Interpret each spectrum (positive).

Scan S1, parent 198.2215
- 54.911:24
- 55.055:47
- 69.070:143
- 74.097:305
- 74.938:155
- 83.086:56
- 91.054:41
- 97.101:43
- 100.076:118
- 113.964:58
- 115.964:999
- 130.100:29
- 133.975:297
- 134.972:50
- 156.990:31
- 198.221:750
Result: C13H28N+; most likely C13H27N as [M+H]+. No structure assigned. tR 8.4 min.

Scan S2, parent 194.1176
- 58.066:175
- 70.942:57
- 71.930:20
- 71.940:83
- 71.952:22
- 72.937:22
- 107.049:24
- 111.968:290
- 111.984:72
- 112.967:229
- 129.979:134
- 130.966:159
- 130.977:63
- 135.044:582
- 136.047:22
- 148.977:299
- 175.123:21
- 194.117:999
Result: C11H16NO2+; most likely C11H16NO2 as [M]+. No structure assigned. tR 8.3 min.

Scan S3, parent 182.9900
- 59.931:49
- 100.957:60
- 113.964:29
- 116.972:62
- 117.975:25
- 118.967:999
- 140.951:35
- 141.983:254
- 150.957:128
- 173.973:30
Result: Likely inorganic or metal-containing ion. tR 8.3 min.

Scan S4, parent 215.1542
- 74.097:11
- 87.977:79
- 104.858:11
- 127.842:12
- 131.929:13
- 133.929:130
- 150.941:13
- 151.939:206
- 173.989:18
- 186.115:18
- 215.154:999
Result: Likely inorganic or metal-containing ion. tR 8.2 min.

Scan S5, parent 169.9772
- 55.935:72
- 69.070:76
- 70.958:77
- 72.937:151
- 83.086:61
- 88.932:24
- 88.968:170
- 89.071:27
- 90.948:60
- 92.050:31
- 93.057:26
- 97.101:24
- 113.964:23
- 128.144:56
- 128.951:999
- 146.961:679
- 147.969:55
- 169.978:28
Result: Likely inorganic or metal-containing ion. tR 8.4 min.

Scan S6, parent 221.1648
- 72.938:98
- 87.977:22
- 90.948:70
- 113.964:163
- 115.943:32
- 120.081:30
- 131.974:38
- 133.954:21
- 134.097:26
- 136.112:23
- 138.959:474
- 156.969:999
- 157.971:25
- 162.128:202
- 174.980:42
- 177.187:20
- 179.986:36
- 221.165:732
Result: Likely inorganic or metal-containing ion. tR 8.4 min.

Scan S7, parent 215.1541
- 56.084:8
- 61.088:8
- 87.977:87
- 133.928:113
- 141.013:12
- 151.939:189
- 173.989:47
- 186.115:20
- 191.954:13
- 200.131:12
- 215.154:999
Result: Likely inorganic or metal-containing ion. tR 8.4 min.

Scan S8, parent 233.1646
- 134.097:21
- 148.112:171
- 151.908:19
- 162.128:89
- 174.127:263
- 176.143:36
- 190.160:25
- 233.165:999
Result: C14H21N2O+; most likely C14H20N2O as [M+H]+. No structure assigned. tR 8.3 min.
Peak assignments: 233.165 precursor; 190.160 C13H20N+; 176.143 C12H18N+; 174.127 C12H16N+; 162.128 C11H16N+; 148.112 C10H14N+; 134.097 C9H12N+

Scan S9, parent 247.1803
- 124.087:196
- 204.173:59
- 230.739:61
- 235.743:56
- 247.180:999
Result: Ion formula probably C15H23N2O+. tR 8.2 min.

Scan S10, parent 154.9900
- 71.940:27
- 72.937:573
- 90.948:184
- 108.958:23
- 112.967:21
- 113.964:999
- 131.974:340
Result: Likely inorganic or metal-containing ion. tR 8.3 min.

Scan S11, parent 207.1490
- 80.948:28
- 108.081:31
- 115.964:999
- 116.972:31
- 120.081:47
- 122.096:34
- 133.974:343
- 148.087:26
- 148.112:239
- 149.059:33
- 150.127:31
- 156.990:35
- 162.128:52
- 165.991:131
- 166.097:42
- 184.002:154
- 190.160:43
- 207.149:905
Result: Ion formula probably C12H19N2O+. The call may need more than this one scan. tR 8.4 min.

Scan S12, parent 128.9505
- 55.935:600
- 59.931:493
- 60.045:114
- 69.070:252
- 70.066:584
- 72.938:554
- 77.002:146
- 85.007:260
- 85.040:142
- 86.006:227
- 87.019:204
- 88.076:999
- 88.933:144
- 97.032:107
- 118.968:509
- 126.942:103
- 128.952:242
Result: Likely inorganic or metal-containing ion. This scan alone may not settle the call. tR 8.2 min.

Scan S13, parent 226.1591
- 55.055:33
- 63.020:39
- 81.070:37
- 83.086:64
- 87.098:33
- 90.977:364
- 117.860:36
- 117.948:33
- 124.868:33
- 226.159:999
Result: Low-mass fragments fit 81.070 C6H9+. tR 8.3 min.

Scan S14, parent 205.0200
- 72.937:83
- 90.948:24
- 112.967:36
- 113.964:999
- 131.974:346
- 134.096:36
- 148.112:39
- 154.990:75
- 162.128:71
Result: Likely inorganic or metal-containing ion. tR 8.2 min.

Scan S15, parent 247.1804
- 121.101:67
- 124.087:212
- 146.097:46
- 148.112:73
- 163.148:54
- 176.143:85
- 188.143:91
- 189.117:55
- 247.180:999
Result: Ion formula probably C15H23N2O+. This scan alone may not settle the call. tR 8.4 min.
Peak assignments: 247.180 precursor; 188.143 C13H18N+; 176.143 C12H18N+; 163.148 C12H19+; 148.112 C10H14N+; 146.097 C10H12N+; 121.101 C9H13+

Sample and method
Species: Rattus norvegicus
Mass spectrometer: Q Exactive
Study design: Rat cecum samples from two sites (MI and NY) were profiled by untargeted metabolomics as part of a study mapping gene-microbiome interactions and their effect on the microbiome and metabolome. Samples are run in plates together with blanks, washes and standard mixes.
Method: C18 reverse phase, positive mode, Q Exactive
Extract: 50% MeOH
Setting: site NY
Material: cecum
Dataset: CMI - SEED - Cecum Metabolomics
